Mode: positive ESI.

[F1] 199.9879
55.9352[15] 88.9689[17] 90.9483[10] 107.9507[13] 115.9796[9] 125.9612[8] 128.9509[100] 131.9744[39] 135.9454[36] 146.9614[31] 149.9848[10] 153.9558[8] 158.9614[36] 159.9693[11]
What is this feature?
Likely inorganic or metal-containing ion. It comes off at 2.4 min.

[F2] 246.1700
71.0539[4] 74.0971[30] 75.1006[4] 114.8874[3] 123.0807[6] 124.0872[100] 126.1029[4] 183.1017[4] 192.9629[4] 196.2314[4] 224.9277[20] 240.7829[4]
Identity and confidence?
Tentative composition C12H24NO4+. This scan alone may not settle the call. It comes off at 2.4 min.

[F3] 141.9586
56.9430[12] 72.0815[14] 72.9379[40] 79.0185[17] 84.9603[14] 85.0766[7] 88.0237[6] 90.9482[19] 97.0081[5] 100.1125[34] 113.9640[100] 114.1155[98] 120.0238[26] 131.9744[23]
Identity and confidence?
Likely inorganic or metal-containing ion. It comes off at 2.4 min.

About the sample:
Instrument: Q Exactive
Study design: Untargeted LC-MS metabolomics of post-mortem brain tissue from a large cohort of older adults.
Run type: blank
Title: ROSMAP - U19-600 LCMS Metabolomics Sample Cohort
